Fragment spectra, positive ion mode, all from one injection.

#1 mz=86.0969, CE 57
56.0501|0.10 [C3H6N+ (C2H6 lost)]
57.0583|0.16
58.0657|0.09 [C3H8N+ (C2H4 lost)]
61.8985|0.03
69.0342|0.20
69.0704|0.48 [C5H9+ (NH3 lost)]
86.0969|1.00 [C5H12N+ precursor]
Annotation: Likely formula C5H11N ([M+H]+, ion C5H12N+). Eluted at 0.5 min.
Chance of each structure for C5H11N [M+H]+: 15% pentan-2-imine, CCCC(C)=N; 10% Piperidine, C1CCNCC1; 75% not listed

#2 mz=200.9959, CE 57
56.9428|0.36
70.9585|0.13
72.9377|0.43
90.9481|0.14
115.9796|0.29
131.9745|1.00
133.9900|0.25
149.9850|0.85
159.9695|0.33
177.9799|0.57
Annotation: Likely inorganic or metal-containing ion. Eluted at 0.5 min.

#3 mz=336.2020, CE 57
81.0706|0.27 [C6H9+]
95.0861|0.24 [C7H11+]
97.0652|0.76 [C6H9O+]
99.0444|0.25 [C5H7O2+]
101.0601|1.00 [C5H9O2+]
109.0650|0.40 [C7H9O+]
115.0758|0.81 [C6H11O2+]
123.0807|0.73 [C8H11O+]
125.0601|0.30 [C7H9O2+]
169.0864|0.72 [C9H13O3+ (C6H17NO4 lost)]
Annotation: Likely formula C15H26O7 ([M+NH4]+, ion C15H30NO7+). Eluted at 0.5 min.

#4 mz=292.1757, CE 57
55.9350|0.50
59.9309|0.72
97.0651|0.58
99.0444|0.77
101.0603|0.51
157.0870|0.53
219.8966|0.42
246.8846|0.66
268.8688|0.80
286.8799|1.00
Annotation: Composition C13H26NO6+; not identified further. This ion alone may not settle the call. Much of the strong signal is not assigned to this ion. Eluted at 0.5 min.

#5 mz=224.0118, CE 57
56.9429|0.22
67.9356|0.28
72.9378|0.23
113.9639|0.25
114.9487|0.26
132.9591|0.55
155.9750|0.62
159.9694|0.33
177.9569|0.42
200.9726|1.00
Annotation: Likely inorganic or metal-containing ion. Eluted at 0.5 min.

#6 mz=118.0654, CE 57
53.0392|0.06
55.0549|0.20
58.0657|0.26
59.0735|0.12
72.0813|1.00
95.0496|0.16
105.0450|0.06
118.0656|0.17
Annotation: Composition C8H8N+; not identified further. Much of the strong signal is not assigned to this ion. The spectrum may be mixed. Eluted at 0.5 min.

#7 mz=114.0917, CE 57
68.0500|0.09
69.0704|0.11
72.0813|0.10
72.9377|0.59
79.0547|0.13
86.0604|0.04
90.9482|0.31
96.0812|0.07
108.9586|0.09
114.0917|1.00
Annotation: Likely formula C6H11NO ([M+H]+, ion C6H12NO+). The spectrum may be mixed. Eluted at 0.5 min.

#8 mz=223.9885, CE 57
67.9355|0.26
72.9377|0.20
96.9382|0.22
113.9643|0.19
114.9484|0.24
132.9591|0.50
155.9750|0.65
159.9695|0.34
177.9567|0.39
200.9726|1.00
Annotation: Likely inorganic or metal-containing ion. Eluted at 0.5 min.

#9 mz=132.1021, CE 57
69.0704|0.08 [C5H9+ (CH5NO2 lost)]
86.0969|1.00 [C5H12N+ (CH2O2 lost)]
Annotation: [M+H]+ of C6H13NO2; a weak lead is Isoleucine, CCC(C)C(N)C(=O)O or something close to it. Eluted at 0.5 min.
Chance of each structure for C6H13NO2 [M+H]+: 53% Isoleucine, CCC(C)C(N)C(=O)O; 9% Leucine, CC(C)CC(N)C(=O)O; 3% Norleucine, CCCCC(N)C(=O)O; 35% not listed

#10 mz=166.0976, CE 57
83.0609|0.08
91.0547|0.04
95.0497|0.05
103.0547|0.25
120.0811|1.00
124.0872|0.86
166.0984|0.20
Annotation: Likely formula C8H11N3O ([M+H]+, ion C8H12N3O+). The spectrum may be mixed. Eluted at 0.5 min.

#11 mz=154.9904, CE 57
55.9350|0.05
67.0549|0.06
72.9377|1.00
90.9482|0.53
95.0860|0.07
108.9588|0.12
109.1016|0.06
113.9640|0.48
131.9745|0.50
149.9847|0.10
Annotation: Likely inorganic or metal-containing ion. Eluted at 0.6 min.

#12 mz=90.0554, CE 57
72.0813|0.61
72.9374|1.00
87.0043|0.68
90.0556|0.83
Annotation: Ion formula probably C3H8NO2+. Much of the strong signal is not assigned to this ion. Eluted at 0.6 min.

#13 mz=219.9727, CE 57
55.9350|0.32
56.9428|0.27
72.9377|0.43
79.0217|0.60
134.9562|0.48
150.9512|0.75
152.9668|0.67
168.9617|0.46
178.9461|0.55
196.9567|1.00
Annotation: Likely inorganic or metal-containing ion. Eluted at 0.6 min.

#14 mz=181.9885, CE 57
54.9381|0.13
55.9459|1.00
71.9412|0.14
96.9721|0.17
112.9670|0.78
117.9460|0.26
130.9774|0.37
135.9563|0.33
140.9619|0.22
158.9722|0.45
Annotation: Likely inorganic or metal-containing ion. Eluted at 0.6 min.

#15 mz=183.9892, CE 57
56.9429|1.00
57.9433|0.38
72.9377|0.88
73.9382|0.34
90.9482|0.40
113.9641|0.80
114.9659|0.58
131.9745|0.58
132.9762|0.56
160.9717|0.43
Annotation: Likely inorganic or metal-containing ion. Eluted at 0.6 min.

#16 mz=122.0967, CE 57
53.0392|0.02 [C4H5+ (C4H7N lost)]
65.0391|0.01 [C5H5+ (C3H7N lost)]
79.0548|0.09 [C6H7+ (C2H5N lost)]
81.0704|0.02 [C6H9+ (C2H3N lost)]
95.0496|0.01
106.0656|0.02 [C7H8N+ (CH4 lost)]
107.0733|0.03 [C7H9N+•]
120.0816|0.01
122.0967|1.00 [C8H12N+ precursor]
Annotation: [M+H]+ of C8H11N; best candidate, uncertain: 2,4,6-Trimethylpyridine, Cc1cc(C)nc(C)c1. Eluted at 0.7 min.
Chance of each structure for C8H11N [M+H]+: 51% 2,4,6-Trimethylpyridine, Cc1cc(C)nc(C)c1; 6% 2,3,6-trimethylpyridine, Cc1ccc(C)c(C)n1; 43% not listed

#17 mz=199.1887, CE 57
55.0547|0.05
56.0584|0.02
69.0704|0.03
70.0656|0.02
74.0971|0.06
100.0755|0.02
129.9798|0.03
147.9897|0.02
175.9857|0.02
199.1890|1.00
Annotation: Likely Azacyclotridecan-2-one, O=C1CCCCCCCCCCCN1 (C12H23NO, [M+H]+). The selected precursor is its M+1 isotope peak. Eluted at 0.7 min.

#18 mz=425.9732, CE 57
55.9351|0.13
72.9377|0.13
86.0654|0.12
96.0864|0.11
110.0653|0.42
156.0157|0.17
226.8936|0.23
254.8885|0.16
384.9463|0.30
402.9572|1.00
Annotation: Likely inorganic or metal-containing ion. Eluted at 0.8 min.

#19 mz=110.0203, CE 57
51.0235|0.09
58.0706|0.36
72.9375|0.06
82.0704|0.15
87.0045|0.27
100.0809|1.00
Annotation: Probably not a sample metabolite as such: magnesium adduct ion, MgC2H4N3O+. A better scan would help confirm this. Eluted at 0.8 min.

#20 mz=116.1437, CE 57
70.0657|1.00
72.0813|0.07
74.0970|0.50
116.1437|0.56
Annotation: Ion formula probably C7H18N+. Eluted at 0.8 min.

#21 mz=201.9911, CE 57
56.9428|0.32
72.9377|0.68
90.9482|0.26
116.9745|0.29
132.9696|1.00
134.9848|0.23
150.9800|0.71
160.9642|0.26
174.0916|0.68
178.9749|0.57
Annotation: Likely inorganic or metal-containing ion. Eluted at 0.9 min.

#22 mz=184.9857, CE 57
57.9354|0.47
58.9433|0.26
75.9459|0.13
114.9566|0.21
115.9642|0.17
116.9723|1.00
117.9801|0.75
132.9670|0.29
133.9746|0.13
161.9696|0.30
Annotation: Likely inorganic or metal-containing ion. Eluted at 0.9 min.

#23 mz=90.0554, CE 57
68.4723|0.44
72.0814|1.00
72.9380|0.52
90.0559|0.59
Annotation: Ion formula probably C3H8NO2+. Much of the strong signal is not assigned to this ion. Eluted at 1.1 min.

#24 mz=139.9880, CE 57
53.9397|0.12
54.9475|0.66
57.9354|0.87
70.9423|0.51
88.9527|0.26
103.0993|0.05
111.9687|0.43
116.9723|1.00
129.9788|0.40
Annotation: Likely inorganic or metal-containing ion. Eluted at 1.2 min.

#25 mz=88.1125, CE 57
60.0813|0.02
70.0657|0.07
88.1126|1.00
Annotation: Likely formula C5H13N ([M+H]+, ion C5H14N+). Eluted at 1.2 min.

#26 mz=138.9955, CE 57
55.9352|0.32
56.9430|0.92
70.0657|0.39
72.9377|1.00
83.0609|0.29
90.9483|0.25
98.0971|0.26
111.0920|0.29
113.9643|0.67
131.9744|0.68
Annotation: Likely inorganic or metal-containing ion. Eluted at 1.2 min.

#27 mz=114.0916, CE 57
55.0546|0.03 [C4H7+ (C2H5NO lost)]
68.0500|0.07 [C4H6N+ (C2H6O lost)]
69.0703|0.11 [C5H9+ (CH3NO lost)]
72.0812|0.04 [C4H10N+ (C2H2O lost)]
72.9377|0.26
79.0546|0.12 [C6H7+ (H2O + NH3 lost)]
90.9483|0.19
96.0811|0.06 [C6H10N+ (H2O lost)]
108.9589|0.04
114.0917|1.00 [C6H12NO+ precursor]
Annotation: Likely formula C6H11NO ([M+H]+, ion C6H12NO+). The spectrum may be mixed. Eluted at 1.2 min.
Chance of each structure for C6H11NO [M+H]+: 29% Caprolactam, OC1=NCCCCC1; 3% cyclopentanecarboxamide, NC(=O)C1CCCC1; 3% 2-hydroxyhexanenitrile, CCCCC(O)C#N; 65% not listed

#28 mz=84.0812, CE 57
56.0501|0.33 [C3H6N+ (C2H4 lost)]
60.0754|0.04
63.8882|0.05
84.0812|1.00 [C5H10N+ precursor]
Annotation: Ion formula probably C5H10N+. Eluted at 1.2 min.
Chance of each structure for C5H9N [M+H]+: 34% Pentanenitrile, CCCCC#N; 3% 2-Methylbutyronitrile, CCC(C)C#N; 63% not listed

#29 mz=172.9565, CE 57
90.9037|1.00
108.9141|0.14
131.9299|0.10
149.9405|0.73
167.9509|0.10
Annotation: Likely inorganic or metal-containing ion. Eluted at 1.3 min.

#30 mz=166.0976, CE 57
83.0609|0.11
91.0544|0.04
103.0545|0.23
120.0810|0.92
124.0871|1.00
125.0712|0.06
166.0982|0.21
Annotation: Likely formula C8H11N3O ([M+H]+, ion C8H12N3O+). Eluted at 1.3 min.

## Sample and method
MS platform: Thermo Q Exactive HF hybrid Orbitrap
Run type: blank
Study: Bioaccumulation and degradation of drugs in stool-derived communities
